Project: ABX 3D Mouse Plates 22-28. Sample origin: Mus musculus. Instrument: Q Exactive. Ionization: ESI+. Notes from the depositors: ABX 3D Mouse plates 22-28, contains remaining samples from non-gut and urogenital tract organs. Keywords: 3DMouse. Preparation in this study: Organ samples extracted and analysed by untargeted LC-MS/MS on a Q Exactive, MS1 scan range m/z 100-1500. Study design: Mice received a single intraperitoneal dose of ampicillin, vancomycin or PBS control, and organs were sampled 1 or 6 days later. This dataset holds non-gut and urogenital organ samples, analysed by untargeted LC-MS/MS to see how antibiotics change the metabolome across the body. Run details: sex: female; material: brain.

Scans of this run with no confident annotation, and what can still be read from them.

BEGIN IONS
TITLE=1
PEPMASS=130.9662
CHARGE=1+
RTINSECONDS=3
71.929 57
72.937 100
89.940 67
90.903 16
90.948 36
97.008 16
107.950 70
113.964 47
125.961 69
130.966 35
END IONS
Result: Probably not a sample metabolite as such: iron adduct ion, FeC2H5NO2+. Confidence 0.97.

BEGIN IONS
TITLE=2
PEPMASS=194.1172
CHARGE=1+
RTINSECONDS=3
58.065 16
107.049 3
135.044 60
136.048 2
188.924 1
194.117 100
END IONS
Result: Tentatively (4-carboxyphenyl)methyl-trimethylazanium, C[N+](C)(C)Cc1ccc(C(=O)O)cc1 (C11H16NO2, [M]+). Confidence 0.58.
Annotated peaks: 58.065 C3H8N+; 107.049 C7H7O+; 135.044 C8H7O2+; 194.117 C11H16NO2+ precursor
Chance of each structure for C11H16NO2 [M]+: (4-carboxyphenyl)methyl-trimethylazanium, C[N+](C)(C)Cc1ccc(C(=O)O)cc1 0.58; (3-carboxyphenyl)methyl-trimethylazanium, C[N+](C)(C)Cc1cccc(C(=O)O)c1 0.06; other 0.36

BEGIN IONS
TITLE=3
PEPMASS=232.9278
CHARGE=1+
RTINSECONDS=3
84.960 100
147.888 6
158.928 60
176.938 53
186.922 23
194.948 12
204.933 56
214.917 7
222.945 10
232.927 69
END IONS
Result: Reads as inorganic or metal-containing ion. Confidence 0.80.

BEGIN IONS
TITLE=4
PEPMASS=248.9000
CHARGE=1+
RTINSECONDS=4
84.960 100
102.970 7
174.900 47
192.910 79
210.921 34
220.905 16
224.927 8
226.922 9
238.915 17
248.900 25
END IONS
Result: Reads as inorganic or metal-containing ion. Confidence 0.80.

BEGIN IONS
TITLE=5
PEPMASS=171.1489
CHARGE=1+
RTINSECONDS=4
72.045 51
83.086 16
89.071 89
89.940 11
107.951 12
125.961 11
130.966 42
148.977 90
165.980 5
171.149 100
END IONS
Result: Best ion formula, uncertain: C9H19N2O+.

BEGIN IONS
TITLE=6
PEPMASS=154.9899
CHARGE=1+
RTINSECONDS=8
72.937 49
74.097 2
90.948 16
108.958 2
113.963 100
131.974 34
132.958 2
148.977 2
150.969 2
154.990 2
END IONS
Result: Reads as inorganic or metal-containing ion. Confidence 0.80.

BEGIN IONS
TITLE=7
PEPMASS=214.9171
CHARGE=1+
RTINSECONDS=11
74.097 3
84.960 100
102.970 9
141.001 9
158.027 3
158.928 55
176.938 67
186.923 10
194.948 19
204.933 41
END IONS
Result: Reads as inorganic or metal-containing ion. Confidence 0.80.

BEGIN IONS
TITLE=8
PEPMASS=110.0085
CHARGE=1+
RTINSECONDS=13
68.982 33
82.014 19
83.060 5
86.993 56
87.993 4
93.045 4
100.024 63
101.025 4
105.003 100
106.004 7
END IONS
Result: Probably not a sample metabolite as such: magnesium adduct ion, MgC3H4NO2+. Confidence 0.96.

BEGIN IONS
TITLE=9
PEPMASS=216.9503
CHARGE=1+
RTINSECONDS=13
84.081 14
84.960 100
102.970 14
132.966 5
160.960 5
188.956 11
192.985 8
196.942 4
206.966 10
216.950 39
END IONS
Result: Reads as inorganic or metal-containing ion. Confidence 0.80.

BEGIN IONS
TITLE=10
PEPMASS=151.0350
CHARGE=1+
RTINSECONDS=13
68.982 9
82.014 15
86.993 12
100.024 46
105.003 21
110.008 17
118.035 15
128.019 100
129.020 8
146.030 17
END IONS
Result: Probably not a sample metabolite as such: magnesium adduct ion, MgC5H7N2O2+. Confidence 0.79.

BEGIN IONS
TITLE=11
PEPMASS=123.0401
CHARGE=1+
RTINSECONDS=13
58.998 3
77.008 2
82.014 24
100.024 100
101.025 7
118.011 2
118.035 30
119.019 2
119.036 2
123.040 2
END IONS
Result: Probably not a sample metabolite as such: magnesium adduct ion, MgC4H7N2O+. Confidence 0.89.

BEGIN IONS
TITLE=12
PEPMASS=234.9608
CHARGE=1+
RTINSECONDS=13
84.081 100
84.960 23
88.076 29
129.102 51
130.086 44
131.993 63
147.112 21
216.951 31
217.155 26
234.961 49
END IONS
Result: Reads as inorganic or metal-containing ion. This scan alone may not settle the call. Confidence 0.78.

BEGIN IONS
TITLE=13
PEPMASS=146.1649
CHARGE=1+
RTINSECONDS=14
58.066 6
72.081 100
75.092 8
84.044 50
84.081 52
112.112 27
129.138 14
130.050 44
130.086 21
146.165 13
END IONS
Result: spermidine, NCCCCNCCCN; C7H19N3, [M+H]+. No standard was run. Some main peaks are unassigned, so the spectrum may be mixed.

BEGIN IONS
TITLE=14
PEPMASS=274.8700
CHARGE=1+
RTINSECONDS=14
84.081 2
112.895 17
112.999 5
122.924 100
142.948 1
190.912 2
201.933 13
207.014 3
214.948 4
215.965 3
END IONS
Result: Reads as inorganic or metal-containing ion. Confidence 0.80.

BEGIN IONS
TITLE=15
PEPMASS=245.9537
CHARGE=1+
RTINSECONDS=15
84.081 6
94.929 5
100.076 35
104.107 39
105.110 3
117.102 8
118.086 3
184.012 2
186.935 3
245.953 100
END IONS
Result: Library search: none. Formula: undetermined.
